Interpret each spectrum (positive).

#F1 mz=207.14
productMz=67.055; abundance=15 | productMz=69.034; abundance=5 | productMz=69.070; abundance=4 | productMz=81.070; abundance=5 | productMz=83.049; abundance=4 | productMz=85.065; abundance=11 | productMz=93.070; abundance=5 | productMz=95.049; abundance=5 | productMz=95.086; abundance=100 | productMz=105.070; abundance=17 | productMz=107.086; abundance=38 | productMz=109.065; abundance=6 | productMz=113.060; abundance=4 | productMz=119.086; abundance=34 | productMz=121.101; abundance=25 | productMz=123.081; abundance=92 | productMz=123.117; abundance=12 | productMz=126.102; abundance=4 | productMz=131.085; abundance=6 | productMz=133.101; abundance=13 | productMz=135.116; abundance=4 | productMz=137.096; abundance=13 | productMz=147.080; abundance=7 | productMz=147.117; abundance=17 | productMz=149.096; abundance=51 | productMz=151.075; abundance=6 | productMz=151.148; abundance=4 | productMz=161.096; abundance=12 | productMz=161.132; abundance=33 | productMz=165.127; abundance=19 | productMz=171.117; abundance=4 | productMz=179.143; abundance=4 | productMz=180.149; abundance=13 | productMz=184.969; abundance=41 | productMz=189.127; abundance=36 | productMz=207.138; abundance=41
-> By mass alone: 119.086 C9H11+, 109.065 C7H9O+, 107.086 C8H11+, 105.070 C8H9+, 95.086 C7H11+, 85.065 C5H9O+, 67.055 C5H7+. No formula scored well. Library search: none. Eluted at 2.0 min.

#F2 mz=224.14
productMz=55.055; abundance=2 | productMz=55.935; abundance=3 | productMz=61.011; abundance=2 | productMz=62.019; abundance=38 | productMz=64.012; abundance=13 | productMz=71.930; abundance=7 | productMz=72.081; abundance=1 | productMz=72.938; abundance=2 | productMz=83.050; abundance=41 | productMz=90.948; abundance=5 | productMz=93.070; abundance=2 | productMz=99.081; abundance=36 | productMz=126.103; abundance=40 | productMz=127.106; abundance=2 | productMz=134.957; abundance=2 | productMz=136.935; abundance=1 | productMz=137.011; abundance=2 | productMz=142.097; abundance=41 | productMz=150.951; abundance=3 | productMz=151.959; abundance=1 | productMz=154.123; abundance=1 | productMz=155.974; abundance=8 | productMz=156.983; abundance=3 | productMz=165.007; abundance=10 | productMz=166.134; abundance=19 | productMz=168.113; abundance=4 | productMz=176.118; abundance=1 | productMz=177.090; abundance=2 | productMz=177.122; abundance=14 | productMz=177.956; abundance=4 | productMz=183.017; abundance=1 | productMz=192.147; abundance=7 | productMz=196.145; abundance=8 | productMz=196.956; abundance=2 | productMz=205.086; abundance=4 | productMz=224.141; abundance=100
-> By mass alone: 166.134 C9H16N3+, 142.097 C6H12N3O+, 99.081 C6H11O+, 83.050 C5H7O+. No formula scored well. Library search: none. Eluted at 2.0 min.

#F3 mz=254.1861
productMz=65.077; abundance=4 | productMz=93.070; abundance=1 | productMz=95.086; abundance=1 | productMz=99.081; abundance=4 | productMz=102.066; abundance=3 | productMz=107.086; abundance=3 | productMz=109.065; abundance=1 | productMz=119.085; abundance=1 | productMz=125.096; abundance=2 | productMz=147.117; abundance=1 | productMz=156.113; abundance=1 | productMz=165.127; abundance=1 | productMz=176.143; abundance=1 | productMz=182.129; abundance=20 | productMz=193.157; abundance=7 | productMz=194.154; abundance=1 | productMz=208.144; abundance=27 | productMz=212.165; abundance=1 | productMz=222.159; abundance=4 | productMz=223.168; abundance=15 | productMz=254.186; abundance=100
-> By mass alone: 107.086 C8H11+. No formula scored well. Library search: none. Eluted at 2.1 min.

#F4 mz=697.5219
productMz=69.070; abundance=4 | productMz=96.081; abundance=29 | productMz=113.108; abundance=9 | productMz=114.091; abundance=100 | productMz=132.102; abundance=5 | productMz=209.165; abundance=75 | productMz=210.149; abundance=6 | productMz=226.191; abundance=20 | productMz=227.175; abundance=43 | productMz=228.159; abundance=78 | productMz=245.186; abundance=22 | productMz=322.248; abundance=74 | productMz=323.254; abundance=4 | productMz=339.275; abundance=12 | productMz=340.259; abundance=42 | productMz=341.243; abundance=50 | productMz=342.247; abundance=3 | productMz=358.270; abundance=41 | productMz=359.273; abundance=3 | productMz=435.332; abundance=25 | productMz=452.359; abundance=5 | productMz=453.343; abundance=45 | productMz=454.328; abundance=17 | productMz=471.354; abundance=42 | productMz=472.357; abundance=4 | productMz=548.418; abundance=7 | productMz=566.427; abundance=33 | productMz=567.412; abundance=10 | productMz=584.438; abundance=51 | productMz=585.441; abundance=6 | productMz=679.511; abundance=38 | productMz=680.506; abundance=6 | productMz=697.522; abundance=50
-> By mass alone: 113.108 C6H13N2+, 96.081 C6H10N+. No formula scored well. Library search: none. Eluted at 2.0 min.

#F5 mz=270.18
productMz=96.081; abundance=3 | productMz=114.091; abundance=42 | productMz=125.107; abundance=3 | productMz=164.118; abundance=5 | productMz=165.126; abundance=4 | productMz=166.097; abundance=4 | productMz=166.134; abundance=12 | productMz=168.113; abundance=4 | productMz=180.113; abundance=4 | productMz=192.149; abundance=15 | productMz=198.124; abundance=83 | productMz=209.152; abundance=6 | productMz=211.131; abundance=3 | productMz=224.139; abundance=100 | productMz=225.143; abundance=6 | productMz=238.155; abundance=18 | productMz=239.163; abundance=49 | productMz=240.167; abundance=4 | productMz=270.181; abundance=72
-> By mass alone: 166.134 C9H16N3+. No formula scored well. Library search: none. Eluted at 2.0 min.

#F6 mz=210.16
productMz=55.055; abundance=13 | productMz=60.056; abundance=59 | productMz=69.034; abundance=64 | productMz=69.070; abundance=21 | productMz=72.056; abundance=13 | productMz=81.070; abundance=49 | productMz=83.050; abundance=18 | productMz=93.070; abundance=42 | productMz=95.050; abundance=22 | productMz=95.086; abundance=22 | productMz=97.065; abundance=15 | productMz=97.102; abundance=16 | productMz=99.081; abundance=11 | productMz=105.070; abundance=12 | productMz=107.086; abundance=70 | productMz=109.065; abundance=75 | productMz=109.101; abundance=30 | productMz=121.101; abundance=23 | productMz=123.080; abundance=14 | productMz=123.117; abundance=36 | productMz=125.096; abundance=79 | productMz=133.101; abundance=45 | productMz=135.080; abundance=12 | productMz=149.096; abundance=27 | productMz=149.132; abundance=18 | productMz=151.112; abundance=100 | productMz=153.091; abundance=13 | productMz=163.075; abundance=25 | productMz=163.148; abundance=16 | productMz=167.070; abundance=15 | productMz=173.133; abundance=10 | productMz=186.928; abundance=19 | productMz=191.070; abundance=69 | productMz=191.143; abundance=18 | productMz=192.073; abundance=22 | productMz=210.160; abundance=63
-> By mass alone: 163.148 C12H19+, 149.132 C11H17+, 109.101 C8H13+, 109.065 C7H9O+, 107.086 C8H11+, 105.070 C8H9+, 99.081 C6H11O+, 97.102 C7H13+, 97.065 C6H9O+, 95.086 C7H11+, 95.050 C6H7O+, 93.070 C7H9+, 83.050 C5H7O+, 81.070 C6H9+, 69.070 C5H9+, 69.034 C4H5O+, 55.055 C4H7+. No formula scored well. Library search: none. Eluted at 2.0 min.

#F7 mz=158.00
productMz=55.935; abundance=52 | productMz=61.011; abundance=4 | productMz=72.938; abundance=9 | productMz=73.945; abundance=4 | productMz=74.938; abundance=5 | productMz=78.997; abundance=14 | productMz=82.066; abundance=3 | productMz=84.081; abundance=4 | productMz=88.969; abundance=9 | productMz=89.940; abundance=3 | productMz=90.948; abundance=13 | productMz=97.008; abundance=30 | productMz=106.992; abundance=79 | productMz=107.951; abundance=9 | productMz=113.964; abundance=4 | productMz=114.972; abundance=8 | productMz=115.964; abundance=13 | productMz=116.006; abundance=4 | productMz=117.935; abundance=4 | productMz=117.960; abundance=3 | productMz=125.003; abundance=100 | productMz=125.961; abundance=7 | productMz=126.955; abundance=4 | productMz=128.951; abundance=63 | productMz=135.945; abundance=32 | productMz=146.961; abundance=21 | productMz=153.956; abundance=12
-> Reads as inorganic or metal-containing ion. Estimated probability 0.80. Eluted at 2.0 min.

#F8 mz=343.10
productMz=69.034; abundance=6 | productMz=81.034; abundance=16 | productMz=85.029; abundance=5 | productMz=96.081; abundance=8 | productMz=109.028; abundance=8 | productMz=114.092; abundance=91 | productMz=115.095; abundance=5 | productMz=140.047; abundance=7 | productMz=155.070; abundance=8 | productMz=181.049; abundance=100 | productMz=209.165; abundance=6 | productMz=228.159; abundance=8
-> By mass alone: 114.092 C6H12NO+, 96.081 C6H10N+, 85.029 C4H5O2+, 81.034 C5H5O+, 69.034 C4H5O+. No formula scored well. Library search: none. Eluted at 2.0 min.

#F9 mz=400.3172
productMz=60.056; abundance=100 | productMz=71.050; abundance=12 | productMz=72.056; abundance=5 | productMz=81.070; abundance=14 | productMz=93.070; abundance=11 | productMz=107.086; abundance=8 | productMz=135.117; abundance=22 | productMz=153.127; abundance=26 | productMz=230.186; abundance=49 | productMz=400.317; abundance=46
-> By mass alone: 107.086 C8H11+, 93.070 C7H9+, 81.070 C6H9+, 71.050 C4H7O+. No formula scored well. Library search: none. Eluted at 2.1 min.

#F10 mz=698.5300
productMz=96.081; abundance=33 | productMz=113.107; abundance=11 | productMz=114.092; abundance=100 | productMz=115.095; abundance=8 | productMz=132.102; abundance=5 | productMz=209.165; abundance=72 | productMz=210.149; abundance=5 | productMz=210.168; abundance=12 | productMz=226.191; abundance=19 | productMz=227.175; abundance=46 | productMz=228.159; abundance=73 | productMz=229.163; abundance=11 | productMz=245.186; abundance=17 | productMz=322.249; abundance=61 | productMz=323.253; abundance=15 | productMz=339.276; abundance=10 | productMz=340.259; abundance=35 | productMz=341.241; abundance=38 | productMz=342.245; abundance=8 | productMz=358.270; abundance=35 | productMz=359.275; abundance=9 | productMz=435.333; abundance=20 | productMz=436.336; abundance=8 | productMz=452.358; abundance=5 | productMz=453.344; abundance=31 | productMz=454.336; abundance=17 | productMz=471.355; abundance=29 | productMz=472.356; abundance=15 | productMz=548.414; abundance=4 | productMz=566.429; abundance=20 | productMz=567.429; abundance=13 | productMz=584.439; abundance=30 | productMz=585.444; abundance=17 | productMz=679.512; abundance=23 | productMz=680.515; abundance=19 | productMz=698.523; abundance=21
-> Tentative composition C36H69N6O7+. The selected precursor is its M+1 isotope peak. Estimated probability 0.53. Eluted at 2.0 min.

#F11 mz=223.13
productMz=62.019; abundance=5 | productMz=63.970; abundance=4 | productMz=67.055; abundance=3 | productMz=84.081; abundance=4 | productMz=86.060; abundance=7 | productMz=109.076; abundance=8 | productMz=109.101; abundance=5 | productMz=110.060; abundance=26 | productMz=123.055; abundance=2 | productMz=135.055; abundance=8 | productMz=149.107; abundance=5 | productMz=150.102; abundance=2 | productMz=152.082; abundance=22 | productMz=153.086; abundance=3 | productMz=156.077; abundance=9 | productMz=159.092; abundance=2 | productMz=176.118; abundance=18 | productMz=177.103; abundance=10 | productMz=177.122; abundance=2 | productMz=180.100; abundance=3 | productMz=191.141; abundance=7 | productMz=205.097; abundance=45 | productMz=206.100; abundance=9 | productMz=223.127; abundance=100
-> By mass alone: 156.077 C6H10N3O2+, 152.082 C7H10N3O+, 149.107 C9H13N2+, 109.101 C8H13+, 86.060 C4H8NO+, 84.081 C5H10N+. No formula scored well. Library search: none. Eluted at 2.1 min.

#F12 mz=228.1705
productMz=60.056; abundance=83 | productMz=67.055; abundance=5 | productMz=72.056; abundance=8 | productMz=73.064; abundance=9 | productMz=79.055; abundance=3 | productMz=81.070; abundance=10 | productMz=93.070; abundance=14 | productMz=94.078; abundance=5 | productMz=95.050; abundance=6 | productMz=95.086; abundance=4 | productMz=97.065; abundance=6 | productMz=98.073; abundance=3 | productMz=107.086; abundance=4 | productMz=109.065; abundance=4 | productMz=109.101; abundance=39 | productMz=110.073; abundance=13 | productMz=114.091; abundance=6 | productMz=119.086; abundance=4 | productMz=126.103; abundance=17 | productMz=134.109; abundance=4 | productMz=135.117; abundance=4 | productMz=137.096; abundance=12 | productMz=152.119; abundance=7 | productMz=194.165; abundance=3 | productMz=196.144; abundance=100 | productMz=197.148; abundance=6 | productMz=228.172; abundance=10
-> By mass alone: 109.101 C8H13+, 95.050 C6H7O+, 93.070 C7H9+, 81.070 C6H9+. No formula scored well. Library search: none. Eluted at 2.0 min.

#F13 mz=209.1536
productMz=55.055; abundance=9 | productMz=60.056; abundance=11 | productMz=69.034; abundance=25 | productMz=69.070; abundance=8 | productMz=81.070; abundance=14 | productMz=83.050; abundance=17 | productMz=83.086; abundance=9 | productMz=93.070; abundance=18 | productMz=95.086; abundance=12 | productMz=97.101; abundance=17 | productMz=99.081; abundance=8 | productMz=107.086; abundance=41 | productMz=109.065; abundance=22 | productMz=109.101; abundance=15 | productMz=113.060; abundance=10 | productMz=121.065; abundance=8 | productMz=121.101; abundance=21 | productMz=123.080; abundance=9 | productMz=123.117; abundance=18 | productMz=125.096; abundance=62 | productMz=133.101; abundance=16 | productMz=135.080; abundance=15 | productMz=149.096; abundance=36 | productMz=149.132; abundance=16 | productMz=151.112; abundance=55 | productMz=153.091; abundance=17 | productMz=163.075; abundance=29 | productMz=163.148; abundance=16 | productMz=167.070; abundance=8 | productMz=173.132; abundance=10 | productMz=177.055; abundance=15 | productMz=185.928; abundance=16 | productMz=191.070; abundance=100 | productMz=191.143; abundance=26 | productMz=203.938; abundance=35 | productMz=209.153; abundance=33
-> By mass alone: 163.148 C12H19+, 149.132 C11H17+, 109.101 C8H13+, 109.065 C7H9O+, 107.086 C8H11+, 99.081 C6H11O+, 97.101 C7H13+, 95.086 C7H11+, 93.070 C7H9+, 83.086 C6H11+, 83.050 C5H7O+, 81.070 C6H9+, 69.070 C5H9+, 69.034 C4H5O+, 55.055 C4H7+. No formula scored well. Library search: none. Eluted at 2.0 min.

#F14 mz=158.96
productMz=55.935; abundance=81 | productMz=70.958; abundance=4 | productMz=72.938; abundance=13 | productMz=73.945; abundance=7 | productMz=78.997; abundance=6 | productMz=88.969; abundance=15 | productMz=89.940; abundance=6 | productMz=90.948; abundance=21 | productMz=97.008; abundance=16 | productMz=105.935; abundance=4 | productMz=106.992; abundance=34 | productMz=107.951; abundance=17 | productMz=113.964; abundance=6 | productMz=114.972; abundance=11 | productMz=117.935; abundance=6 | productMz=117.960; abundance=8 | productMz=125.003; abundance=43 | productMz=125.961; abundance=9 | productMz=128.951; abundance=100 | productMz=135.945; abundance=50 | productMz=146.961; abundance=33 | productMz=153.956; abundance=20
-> Reads as inorganic or metal-containing ion. Estimated probability 0.80. Eluted at 2.0 min.

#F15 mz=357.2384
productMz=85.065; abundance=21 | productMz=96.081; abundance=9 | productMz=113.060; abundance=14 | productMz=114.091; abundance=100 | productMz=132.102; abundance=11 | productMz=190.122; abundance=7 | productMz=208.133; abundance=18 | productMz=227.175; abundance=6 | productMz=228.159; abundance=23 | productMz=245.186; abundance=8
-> By mass alone: 96.081 C6H10N+, 85.065 C5H9O+. No formula scored well. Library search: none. Eluted at 2.0 min.

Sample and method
Organism or sample type: Euphorbiaceae
Mass spectrometer: Q-Exactive Plus
Preparation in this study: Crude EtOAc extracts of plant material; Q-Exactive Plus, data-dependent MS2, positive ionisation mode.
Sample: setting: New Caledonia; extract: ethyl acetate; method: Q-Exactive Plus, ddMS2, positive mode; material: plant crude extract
Data set: New Caledonian Euphorbiaceae part1
Accession: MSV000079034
